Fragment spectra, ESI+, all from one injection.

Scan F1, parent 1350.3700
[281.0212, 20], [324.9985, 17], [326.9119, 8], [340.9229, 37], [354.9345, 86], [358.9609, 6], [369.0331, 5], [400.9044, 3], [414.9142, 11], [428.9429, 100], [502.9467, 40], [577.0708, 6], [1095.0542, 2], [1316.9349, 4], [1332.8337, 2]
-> Likely siloxane background ion. A better scan would help confirm this. Estimated probability 0.93. Retention time: 26.3 min.

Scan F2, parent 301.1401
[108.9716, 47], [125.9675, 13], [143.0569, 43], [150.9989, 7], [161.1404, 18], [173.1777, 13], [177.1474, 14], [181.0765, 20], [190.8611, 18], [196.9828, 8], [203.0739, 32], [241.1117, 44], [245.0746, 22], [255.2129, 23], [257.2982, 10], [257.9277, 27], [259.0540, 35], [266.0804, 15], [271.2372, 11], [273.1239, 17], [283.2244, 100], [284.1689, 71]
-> Ion formula probably C16H22NaO4+. A better scan would help confirm this. Much of the strong signal is not assigned to this ion. Retention time: 25.8 min.

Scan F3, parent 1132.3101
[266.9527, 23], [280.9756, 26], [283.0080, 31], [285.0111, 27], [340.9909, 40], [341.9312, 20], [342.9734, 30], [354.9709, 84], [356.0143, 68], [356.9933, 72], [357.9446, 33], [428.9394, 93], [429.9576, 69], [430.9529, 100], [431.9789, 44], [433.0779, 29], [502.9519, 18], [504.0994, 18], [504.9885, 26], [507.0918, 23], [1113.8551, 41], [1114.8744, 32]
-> Likely siloxane background ion. A better scan would help confirm this. Estimated probability 0.93. Retention time: 25.6 min.

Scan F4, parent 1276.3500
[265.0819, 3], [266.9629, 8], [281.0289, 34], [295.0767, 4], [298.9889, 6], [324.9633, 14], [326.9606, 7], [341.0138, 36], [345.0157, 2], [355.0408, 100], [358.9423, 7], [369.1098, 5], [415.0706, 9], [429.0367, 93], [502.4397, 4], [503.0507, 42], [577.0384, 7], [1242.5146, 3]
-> Likely siloxane background ion. A better scan would help confirm this. Estimated probability 0.93. Retention time: 26.0 min.

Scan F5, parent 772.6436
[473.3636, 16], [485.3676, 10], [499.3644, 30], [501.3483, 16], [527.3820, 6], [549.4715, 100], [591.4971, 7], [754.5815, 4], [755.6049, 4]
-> Ion formula probably C48H86NO6+. A better scan would help confirm this. Retention time: 25.3 min.

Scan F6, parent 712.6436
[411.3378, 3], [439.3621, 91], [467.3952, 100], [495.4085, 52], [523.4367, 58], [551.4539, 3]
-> The ion is C43H86NO6+. Retention time: 25.9 min.

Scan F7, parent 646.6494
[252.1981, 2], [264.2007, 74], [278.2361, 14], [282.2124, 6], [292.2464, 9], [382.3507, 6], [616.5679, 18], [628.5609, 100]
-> The ion is C43H84NO2+. A better scan would help confirm this. Much of the strong signal is not assigned to this ion. Retention time: 25.6 min.

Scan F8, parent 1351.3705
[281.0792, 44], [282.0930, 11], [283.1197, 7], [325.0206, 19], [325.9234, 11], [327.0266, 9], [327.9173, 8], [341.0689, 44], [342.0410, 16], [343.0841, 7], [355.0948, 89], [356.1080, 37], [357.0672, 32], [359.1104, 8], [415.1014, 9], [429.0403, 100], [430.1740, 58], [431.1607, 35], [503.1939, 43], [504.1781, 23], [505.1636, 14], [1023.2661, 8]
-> Likely siloxane background ion. A better scan would help confirm this. Estimated probability 0.93. Retention time: 26.4 min.

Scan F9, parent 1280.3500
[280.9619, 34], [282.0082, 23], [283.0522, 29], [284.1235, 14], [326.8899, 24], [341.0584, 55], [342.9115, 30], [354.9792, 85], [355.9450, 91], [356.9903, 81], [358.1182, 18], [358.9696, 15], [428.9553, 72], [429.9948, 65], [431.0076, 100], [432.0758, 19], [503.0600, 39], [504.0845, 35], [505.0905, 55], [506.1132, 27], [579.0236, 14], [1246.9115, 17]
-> Likely siloxane background ion. A better scan would help confirm this. Estimated probability 0.93. Retention time: 26.0 min.

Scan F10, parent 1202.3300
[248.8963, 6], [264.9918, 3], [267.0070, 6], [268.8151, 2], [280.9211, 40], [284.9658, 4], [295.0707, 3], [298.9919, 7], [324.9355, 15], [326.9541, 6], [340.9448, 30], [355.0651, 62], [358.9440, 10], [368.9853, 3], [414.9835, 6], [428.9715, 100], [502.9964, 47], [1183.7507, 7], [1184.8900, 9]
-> Likely siloxane background ion. A better scan would help confirm this. Estimated probability 0.93. Retention time: 25.9 min.

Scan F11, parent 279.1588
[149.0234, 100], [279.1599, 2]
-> Ion C16H23O4+, likely [M+H]+ of C16H22O4; structure open. Likely class: Benzene and substituted derivatives. Estimated probability 0.86. Retention time: 25.5 min.
Peaks: 149.0234 = C8H5O3+; 279.1599 = C16H23O4+ precursor
Possible structures for C16H22O4 [M+H]+ (probability): Diisobutyl phthalate, CC(C)COC(=O)c1ccccc1C(=O)OCC(C)C: 0.29; Dibutyl phthalate, CCCCOC(=O)c1ccccc1C(=O)OCCCC: 0.07; Octyl hydrogen phthalate, CCCCCCCCOC(=O)c1ccccc1C(=O)O: 0.07; 2-Methyl butyl propyl phthalate, CCCOC(=O)c1ccccc1C(=O)OCC(C)CC: 0.03; not listed: 0.54

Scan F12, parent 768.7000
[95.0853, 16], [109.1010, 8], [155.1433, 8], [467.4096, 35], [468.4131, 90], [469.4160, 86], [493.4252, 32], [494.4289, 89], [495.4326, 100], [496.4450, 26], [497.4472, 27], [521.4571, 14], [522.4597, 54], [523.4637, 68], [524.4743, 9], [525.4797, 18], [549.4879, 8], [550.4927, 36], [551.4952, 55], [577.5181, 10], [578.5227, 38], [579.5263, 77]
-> Ion formula probably C47H92NO6+. The selected precursor is its M+2 isotope peak. Retention time: 26.5 min.

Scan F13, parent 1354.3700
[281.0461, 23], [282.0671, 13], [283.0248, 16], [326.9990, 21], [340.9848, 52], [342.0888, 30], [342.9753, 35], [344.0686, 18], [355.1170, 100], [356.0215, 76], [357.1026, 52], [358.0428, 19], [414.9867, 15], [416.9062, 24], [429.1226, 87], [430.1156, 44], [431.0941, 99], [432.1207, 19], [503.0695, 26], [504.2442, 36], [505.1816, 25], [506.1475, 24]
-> Likely siloxane background ion. A better scan would help confirm this. Estimated probability 0.93. Retention time: 26.3 min.

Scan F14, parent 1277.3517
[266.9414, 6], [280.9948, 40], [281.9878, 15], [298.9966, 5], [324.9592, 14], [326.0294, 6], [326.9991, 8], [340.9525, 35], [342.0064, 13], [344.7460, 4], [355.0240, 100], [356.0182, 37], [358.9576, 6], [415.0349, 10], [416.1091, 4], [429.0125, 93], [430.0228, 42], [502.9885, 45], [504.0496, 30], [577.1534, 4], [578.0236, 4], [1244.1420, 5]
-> Likely siloxane background ion. A better scan would help confirm this. Estimated probability 0.93. Retention time: 26.0 min.

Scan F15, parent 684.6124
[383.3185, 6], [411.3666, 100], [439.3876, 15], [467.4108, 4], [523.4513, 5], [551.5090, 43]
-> Ion formula probably C41H82NO6+. Retention time: 25.3 min.

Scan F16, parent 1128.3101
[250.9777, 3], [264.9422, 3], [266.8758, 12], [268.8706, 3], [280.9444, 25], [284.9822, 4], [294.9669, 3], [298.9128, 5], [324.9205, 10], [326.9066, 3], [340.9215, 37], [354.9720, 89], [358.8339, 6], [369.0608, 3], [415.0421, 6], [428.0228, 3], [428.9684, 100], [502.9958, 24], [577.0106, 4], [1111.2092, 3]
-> Likely siloxane background ion. A better scan would help confirm this. Estimated probability 0.93. Retention time: 25.4 min.

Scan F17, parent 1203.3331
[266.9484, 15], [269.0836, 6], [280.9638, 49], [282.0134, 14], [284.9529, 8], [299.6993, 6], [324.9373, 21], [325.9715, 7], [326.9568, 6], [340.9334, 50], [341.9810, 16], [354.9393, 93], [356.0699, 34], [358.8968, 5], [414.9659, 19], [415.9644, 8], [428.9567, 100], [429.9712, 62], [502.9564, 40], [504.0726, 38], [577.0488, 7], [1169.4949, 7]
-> Likely siloxane background ion. A better scan would help confirm this. Estimated probability 0.93. Retention time: 25.7 min.

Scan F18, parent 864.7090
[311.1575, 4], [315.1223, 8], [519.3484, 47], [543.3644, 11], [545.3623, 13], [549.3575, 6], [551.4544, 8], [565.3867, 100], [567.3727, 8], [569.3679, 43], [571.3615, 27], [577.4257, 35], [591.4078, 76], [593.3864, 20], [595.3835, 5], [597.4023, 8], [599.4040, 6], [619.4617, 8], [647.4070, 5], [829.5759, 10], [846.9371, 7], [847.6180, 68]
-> Ion formula probably C55H94NO6+. A better scan would help confirm this. Much of the strong signal is not assigned to this ion. Retention time: 25.7 min.

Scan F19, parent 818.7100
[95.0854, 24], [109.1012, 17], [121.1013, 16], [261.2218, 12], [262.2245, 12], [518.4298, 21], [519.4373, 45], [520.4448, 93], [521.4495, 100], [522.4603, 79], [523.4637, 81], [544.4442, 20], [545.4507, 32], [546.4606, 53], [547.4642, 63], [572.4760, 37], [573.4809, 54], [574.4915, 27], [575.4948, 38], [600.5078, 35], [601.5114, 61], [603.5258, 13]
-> Ion formula probably C51H94NO6+. The selected precursor is its M+2 isotope peak. Retention time: 26.1 min.

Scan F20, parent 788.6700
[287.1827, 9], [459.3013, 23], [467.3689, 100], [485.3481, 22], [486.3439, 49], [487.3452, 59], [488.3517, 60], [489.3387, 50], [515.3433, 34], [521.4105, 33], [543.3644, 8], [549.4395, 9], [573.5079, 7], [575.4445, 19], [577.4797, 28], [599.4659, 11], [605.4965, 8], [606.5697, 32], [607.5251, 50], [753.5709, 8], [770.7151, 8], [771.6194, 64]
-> Ion formula probably C49H90NO6+. A better scan would help confirm this. Much of the strong signal is not assigned to this ion. Retention time: 25.8 min.

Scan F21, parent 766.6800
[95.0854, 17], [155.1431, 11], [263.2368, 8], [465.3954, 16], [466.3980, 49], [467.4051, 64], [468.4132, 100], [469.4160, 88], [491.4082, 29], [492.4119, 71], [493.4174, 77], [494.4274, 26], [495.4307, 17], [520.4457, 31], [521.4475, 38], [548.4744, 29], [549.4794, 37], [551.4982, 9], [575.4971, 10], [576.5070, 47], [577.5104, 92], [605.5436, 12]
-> Ion formula probably C47H90NO6+. The selected precursor is its M+2 isotope peak. Retention time: 26.0 min.

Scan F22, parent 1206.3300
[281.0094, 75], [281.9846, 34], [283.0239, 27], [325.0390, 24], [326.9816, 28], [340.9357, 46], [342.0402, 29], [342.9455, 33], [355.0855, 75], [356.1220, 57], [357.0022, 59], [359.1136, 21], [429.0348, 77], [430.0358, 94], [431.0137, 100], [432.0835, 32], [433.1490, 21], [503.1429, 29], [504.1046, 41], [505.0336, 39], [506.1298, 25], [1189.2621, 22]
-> Likely siloxane background ion. A better scan would help confirm this. Estimated probability 0.93. Retention time: 25.7 min.

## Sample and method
Sample origin: Homo sapiens
Mass spectrometer: LTQ Velos ETD
Method: LC-MS/MS lipidomics, positive mode
Clinical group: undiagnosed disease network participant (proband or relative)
Material: blood plasma
Project: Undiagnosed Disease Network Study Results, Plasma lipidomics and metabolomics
